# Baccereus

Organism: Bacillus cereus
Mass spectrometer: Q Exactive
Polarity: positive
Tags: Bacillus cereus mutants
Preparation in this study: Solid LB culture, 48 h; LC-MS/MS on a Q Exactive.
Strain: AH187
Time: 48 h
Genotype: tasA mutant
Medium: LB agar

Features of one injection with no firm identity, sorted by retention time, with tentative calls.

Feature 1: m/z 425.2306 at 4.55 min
81.0701 | 6% C6H9+; 83.0858 | 7% C6H11+; 85.1013 | 5% C6H13+; 95.0856 | 11% C7H11+; 97.1013 | 10% C7H13+;
98.9843 | 15% H4O4P+; 109.1014 | 9% C8H13+; 123.1169 | 9% C9H15+; 155.0105 | 45% C3H8O5P+; 271.2268 | 100% C16H31O3+;
407.2188 | 10% C19H36O7P+ (H2O lost)
Best ion formula, uncertain: C19H38O8P+.

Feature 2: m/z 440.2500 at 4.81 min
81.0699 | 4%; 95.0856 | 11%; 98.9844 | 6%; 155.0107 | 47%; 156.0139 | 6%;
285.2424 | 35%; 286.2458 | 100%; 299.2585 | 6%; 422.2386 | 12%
Losses from the precursor: H2O to 422.2386. Fragments with one fitting formula: 95.0856 C7H11+.

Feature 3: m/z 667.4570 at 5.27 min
81.0701 | 20% C6H9+; 83.0858 | 16% C6H11+; 85.1015 | 9% C6H13+; 95.0856 | 23% C7H11+; 97.1012 | 18% C7H13+;
109.1014 | 17% C8H13+; 111.1171 | 5% C8H15+; 123.1167 | 12% C9H15+; 270.2420 | 10%; 271.2237 | 5%;
271.2474 | 9%; 495.4421 | 100% C31H59O4+
C34H68O10P+; most likely C34H67O10P as [M+H]+. No structure assigned.

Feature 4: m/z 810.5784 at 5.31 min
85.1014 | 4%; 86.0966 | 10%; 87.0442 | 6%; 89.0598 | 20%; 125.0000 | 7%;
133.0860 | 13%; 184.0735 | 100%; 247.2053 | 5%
Fragments with one fitting formula: 133.0860 C6H13O3+, 89.0598 C4H9O2+, 87.0442 C4H7O2+, 86.0966 C5H12N+. Commonly read as 89.0598 (polyethylene glycol unit), though other structures fit.

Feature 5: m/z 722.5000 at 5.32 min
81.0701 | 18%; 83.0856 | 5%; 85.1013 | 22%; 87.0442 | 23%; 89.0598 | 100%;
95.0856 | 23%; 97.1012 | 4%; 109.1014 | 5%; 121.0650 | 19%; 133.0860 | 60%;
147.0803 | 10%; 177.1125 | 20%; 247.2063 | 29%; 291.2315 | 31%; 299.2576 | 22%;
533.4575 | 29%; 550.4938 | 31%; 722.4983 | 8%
Fragments with one fitting formula: 133.0860 C6H13O3+, 121.0650 C8H9O+, 95.0856 C7H11+, 89.0598 C4H9O2+, 87.0442 C4H7O2+, 85.1013 C6H13+, 81.0701 C6H9+. Commonly read as 133.0860 (polyethylene glycol unit), 89.0598 (polyethylene glycol unit), though other structures fit. Formula candidates: C37H73NO10P+, score 0.18.

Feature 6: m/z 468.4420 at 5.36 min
81.0701 | 4% C6H9+; 84.0810 | 5% C5H10N+; 85.0649 | 4% C5H9O+; 102.0915 | 21% C5H12NO+; 123.1167 | 4% C9H15+;
311.2939 | 60% C20H39O2+; 328.3212 | 10% C20H42NO2+; 368.3528 | 67% C23H46NO2+; 468.4413 | 100% C29H58NO3+ (precursor)
Likely CCCCCCCCCCCCCCCCCC(=O)OCCN1C(C)(C)CC(O)CC1(C)C or a close isomer (C29H57NO3, [M+H]+). Class: Fatty Acyls.
Structure candidates for C29H57NO3 [M+H]+, most likely first: CCCCCCCCCCCCCCCCCC(=O)OCCN1C(C)(C)CC(O)CC1(C)C: 71%; other: 29%

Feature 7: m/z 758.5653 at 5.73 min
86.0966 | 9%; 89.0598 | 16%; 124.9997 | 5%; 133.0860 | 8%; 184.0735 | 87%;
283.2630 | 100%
Fragments with one fitting formula: 133.0860 C6H13O3+, 89.0598 C4H9O2+, 86.0966 C5H12N+. Commonly read as 89.0598 (polyethylene glycol unit), though other structures fit. Formula candidates: C42H77N3NaO7+, score 0.09.

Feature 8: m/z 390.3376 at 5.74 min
105.0700 | 4% C8H9+; 121.0648 | 100% C8H9O+; 138.0914 | 33% C8H12NO+; 390.3365 | 14% C25H44NO2+ (precursor)
C25H44NO2+; most likely C25H43NO2 as [M+H]+. No structure assigned.
Structure candidates for C25H43NO2 [M+H]+, most likely first: N-[2-(4-hydroxyphenyl)ethyl]heptadecanamide, CCCCCCCCCCCCCCCCC(=O)NCCc1ccc(O)cc1 (in silico): 12%; other: 88%

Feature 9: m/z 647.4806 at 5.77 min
79.0545 | 14% C6H7+; 81.0701 | 100% C6H9+; 93.0700 | 31% C7H9+; 95.0856 | 47% C7H11+; 107.0855 | 26% C8H11+;
109.1013 | 33% C8H13+; 119.0855 | 14% C9H11+; 121.1014 | 31% C9H13+; 123.1168 | 20% C9H15+; 133.1012 | 7% C10H13+;
135.1172 | 22% C10H15+; 137.1325 | 15% C10H17+; 147.1169 | 12% C11H15+; 149.1329 | 14% C11H17+; 161.1331 | 6% C12H17+;
163.1484 | 6% C12H19+; 183.0803 | 13% C13H11O+; 187.0755 | 31% C12H11O2+; 225.0913 | 70% C15H13O2+; 227.1073 | 19% C15H15O2+;
239.1060 | 11% C16H15O2+; 251.1065 | 24% C17H15O2+
Best ion formula, uncertain: C46H63O2+.

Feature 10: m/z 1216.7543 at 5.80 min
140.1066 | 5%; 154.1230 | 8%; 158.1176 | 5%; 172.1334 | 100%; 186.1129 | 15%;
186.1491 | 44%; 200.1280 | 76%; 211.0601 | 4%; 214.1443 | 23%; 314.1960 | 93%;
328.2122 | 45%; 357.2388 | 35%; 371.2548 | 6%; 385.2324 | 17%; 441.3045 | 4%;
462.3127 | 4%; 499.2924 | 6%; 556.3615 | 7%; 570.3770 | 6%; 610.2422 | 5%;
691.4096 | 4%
Fragments with one fitting formula: 172.1334 C9H18NO2+, 158.1176 C8H16NO2+, 154.1230 C9H16NO+.

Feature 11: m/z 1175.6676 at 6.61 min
82.0110 | 3%; 94.0918 | 3%; 308.1469 | 8% C14H23NNaO5+; 335.1583 | 7%; 336.1780 | 7%;
407.2143 | 29%; 417.6855 | 4%; 435.2099 | 13%; 459.0084 | 4%; 507.2646 | 5%;
521.2828 | 4%; 534.2759 | 5%; 592.3223 | 4%; 791.4398 | 5%; 1155.1711 | 5%;
1175.6691 | 100% C57H96N6NaO18+ (precursor)
Best ion formula, uncertain: C57H96N6NaO18+.
Structure candidates for C57H96N6O18 [M+Na]+, most likely first: Cereulide, CC(C)CC1OC(=O)C(C(C)C)N=C(O)C(C(C)C)OC(=O)C(C)N=C(O)C(CC(C)C)OC(=O)C(C(C)C)N=C(O)C(C(C)C)OC(=O)C(C)N=C(O)C(CC(C)C)OC(=O)C(C(C)C)N=C(O)C(C(C)C)OC(=O)C(C)N=C1O: 46%; other: 54%

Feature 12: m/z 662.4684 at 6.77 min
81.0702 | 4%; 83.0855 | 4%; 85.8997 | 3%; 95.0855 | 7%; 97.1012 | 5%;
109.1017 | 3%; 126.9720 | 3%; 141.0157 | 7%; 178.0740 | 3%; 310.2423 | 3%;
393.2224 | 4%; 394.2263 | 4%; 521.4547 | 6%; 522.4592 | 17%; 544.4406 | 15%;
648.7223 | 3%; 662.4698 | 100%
Ion formula C37H66NaO8+; adduct and structure open. What was isolated is the M+1 isotope of that ion.

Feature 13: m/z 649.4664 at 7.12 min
81.0702 | 7% C6H9+; 81.9555 | 2%; 83.0855 | 3% C6H11+; 85.1015 | 3% C6H13+; 89.0327 | 3%;
95.0856 | 11% C7H11+; 97.1015 | 3% C7H13+; 109.1012 | 6% C8H13+; 111.8423 | 3%; 123.1172 | 3% C9H15+;
125.8398 | 2%; 141.0159 | 19% C4H6NaO4+; 289.8346 | 3%; 310.3478 | 3%; 393.2278 | 4%;
407.2407 | 12% C21H36NaO6+; 489.2433 | 3%; 509.4555 | 22%; 531.4380 | 25% C32H60NaO4+; 626.9536 | 3%;
649.4667 | 100% C36H66NaO8+ (precursor)
Best ion formula, uncertain: C36H66NaO8+.

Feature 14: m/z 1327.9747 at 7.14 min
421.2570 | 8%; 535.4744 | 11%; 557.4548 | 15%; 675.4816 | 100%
Ion formula C76H136NaO16+; adduct and structure open. This ion alone may not settle the call. Much of the strong signal is not assigned to this ion.

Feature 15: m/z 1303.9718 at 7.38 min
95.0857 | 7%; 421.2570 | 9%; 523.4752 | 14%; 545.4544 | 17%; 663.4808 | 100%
Ion formula C74H136NaO16+; adduct and structure open. This ion alone may not settle the call. Much of the strong signal is not assigned to this ion.

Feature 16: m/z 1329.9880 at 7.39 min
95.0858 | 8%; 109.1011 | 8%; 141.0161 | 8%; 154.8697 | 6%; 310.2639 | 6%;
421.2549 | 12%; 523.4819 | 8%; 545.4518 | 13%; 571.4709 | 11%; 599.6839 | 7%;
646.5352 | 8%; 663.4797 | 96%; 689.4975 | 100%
Fragments with one fitting formula: 109.1011 C8H13+, 95.0858 C7H11+.

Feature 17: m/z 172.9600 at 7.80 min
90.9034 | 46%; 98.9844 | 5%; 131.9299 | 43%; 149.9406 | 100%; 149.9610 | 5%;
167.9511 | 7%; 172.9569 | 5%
Reads as inorganic or metal-containing ion.
